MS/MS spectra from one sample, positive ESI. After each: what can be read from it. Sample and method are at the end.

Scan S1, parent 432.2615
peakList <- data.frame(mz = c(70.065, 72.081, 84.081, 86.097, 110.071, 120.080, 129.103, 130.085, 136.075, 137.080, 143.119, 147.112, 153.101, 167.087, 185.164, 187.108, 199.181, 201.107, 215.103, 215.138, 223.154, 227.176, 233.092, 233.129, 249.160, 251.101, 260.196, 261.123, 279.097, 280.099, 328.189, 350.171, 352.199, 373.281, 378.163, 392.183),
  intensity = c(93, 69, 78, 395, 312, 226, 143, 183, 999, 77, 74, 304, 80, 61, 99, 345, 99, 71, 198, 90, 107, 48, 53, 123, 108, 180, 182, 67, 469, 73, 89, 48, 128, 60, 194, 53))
Small ions: 110.071 C5H8N3+, 86.097 C5H12N+, 84.081 C5H10N+, 72.081 C4H10N+, 70.065 C4H8N+. Often a marker: 110.071 (histidine immonium), 86.097 (leucine or isoleucine immonium); isomers are possible. tR 3.7 min.

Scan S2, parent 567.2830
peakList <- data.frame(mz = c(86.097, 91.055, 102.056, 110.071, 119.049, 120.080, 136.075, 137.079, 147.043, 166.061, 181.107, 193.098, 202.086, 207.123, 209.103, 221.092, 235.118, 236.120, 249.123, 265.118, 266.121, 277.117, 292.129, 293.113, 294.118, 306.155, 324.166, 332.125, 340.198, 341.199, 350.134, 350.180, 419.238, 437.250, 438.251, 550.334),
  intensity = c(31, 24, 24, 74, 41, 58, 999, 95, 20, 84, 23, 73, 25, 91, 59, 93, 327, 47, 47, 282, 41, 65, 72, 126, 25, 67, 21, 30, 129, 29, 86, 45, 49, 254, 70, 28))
Small ions: 110.071 C5H8N3+. tR 3.7 min.

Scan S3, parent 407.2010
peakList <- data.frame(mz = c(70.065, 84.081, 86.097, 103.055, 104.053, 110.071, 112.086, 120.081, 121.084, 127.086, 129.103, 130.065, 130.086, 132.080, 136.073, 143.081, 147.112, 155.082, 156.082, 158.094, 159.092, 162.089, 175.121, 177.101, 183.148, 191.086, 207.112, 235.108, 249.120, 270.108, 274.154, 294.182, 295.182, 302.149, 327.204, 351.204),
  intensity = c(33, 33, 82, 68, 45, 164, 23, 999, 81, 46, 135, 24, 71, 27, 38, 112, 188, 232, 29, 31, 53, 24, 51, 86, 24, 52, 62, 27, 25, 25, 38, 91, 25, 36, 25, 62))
Small ions: 159.092 C10H11N2+, 143.081 C6H11N2O2+, 110.071 C5H8N3+, 103.055 C8H7+, 86.097 C5H12N+. Often a marker: 110.071 (histidine immonium); isomers are possible. tR 3.7 min.

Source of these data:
Organism or sample type: Mus musculus
Instrument: impact
Method: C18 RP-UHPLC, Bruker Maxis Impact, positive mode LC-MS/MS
Tags: GNPS, Metabolomics, mus musculus
